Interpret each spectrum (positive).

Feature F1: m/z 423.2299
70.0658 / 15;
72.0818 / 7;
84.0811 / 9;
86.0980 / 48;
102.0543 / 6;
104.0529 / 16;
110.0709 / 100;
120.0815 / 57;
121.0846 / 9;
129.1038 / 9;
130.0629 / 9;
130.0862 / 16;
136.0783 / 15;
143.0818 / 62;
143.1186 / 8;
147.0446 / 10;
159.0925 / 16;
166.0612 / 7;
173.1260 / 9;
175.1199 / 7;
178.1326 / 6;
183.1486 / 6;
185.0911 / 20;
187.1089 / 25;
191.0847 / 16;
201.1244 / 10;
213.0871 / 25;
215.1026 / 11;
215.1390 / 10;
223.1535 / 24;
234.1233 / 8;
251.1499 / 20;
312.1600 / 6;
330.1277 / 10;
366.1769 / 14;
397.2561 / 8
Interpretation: By mass alone: 143.0818 C6H11N2O2+, 130.0862 C6H12NO2+, 110.0709 C5H8N3+, 84.0811 C5H10N+. Formula: undetermined. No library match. Retention time: 3.7 min.

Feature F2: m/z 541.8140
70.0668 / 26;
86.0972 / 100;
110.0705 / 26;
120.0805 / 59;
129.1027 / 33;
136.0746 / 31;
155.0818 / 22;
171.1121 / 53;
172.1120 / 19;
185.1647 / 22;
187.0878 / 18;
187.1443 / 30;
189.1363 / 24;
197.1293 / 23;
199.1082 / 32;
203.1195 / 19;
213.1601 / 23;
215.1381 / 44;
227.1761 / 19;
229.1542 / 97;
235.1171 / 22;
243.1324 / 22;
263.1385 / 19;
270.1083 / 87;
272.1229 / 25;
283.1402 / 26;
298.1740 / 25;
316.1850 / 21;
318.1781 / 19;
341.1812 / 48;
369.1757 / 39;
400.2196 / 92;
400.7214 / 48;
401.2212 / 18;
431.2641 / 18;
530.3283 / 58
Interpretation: By mass alone: 172.1120 C12H14N+, 155.0818 C7H11N2O2+. Formula: undetermined. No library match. Retention time: 3.7 min.

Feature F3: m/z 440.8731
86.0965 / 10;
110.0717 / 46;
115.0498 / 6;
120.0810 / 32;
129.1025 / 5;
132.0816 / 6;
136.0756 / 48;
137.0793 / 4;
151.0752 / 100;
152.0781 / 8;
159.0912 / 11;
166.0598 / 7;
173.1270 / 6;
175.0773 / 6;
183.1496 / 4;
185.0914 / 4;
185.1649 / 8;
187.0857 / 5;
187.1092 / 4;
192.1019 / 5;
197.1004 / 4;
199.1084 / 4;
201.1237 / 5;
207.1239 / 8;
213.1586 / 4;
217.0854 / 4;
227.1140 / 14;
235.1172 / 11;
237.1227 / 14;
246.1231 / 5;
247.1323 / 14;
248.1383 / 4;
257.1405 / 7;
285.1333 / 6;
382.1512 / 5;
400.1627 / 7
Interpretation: By mass alone: 159.0912 C10H11N2+, 115.0498 C4H7N2O2+, 86.0965 C5H12N+. Formula: undetermined. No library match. Retention time: 3.7 min.

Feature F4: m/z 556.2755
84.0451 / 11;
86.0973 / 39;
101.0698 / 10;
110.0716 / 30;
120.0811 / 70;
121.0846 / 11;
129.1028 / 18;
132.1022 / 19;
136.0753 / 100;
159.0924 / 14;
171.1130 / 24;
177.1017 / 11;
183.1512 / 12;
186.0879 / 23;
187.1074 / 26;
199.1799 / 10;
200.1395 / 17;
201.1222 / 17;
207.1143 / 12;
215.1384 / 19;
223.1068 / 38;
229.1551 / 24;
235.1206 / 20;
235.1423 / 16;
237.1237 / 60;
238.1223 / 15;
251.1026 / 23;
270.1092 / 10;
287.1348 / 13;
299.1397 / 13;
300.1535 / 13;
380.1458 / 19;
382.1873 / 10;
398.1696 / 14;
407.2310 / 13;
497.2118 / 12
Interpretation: By mass alone: 171.1130 C8H15N2O2+, 132.1022 C6H14NO2+, 110.0716 C5H8N3+, 84.0451 C4H6NO+. Formula: undetermined. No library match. Retention time: 3.7 min.

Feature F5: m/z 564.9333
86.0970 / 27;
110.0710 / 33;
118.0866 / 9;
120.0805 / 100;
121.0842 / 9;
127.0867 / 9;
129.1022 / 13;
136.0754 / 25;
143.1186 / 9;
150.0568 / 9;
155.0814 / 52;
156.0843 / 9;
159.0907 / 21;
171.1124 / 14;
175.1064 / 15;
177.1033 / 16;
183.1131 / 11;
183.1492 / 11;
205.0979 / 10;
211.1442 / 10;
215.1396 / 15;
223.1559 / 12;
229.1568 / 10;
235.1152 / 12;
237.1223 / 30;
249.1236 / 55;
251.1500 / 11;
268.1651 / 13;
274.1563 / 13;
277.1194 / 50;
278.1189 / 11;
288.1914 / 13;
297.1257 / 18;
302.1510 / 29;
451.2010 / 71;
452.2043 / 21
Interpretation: By mass alone: 155.0814 C7H11N2O2+, 143.1186 C7H15N2O+, 127.0867 C6H11N2O+, 118.0866 C5H12NO2+, 110.0710 C5H8N3+, 86.0970 C5H12N+. Formula: undetermined. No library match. Retention time: 3.7 min.

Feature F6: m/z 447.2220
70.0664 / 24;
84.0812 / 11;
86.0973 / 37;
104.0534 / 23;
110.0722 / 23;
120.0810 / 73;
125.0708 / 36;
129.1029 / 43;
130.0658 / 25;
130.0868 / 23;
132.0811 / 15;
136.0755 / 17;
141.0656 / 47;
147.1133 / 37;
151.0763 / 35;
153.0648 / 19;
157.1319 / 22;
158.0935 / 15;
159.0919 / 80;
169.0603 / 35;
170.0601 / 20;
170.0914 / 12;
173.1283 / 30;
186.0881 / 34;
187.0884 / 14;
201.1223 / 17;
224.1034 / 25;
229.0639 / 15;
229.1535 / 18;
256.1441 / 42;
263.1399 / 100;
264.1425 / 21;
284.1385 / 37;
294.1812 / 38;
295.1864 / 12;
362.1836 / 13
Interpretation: By mass alone: 169.0603 C7H9N2O3+, 159.0919 C10H11N2+, 147.1133 C6H15N2O2+, 141.0656 C6H9N2O2+, 132.0811 C9H10N+, 130.0868 C6H12NO2+, 130.0658 C9H8N+, 125.0708 C6H9N2O+, 84.0812 C5H10N+. Formula: undetermined. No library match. Retention time: 3.7 min.

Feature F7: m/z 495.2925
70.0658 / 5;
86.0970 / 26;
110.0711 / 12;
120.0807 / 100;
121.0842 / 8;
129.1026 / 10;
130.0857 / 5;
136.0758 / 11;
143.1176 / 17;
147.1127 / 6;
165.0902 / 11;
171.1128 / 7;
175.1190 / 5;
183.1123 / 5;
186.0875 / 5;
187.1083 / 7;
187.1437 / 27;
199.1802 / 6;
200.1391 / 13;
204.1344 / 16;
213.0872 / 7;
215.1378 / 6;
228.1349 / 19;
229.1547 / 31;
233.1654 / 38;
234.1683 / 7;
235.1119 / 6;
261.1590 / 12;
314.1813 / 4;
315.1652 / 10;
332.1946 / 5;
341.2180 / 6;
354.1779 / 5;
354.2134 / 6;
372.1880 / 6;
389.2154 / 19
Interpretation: By mass alone: 171.1128 C8H15N2O2+, 147.1127 C6H15N2O2+, 110.0711 C5H8N3+, 86.0970 C5H12N+. Formula: undetermined. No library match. Retention time: 3.7 min.

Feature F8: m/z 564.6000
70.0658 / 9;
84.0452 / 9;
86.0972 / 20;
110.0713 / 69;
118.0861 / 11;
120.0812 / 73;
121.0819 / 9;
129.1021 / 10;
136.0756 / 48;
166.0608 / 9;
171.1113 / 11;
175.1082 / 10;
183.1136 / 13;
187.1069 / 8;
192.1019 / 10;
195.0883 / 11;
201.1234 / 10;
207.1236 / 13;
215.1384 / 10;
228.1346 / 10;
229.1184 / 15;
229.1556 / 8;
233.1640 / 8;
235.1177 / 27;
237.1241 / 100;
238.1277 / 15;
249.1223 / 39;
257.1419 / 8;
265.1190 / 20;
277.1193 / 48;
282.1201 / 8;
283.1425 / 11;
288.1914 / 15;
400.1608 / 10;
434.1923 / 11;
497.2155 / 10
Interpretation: By mass alone: 118.0861 C5H12NO2+, 110.0713 C5H8N3+, 70.0658 C4H8N+. Formula: undetermined. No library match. Retention time: 3.7 min.

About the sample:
Source: Mus musculus
Acquired on: impact
Study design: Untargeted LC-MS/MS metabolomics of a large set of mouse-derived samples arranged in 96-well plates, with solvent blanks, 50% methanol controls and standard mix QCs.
Sample metadata: method: C18 RP-UHPLC, Bruker Maxis Impact, positive mode LC-MS/MS
Tags: GNPS, Metabolomics, mus musculus
Repository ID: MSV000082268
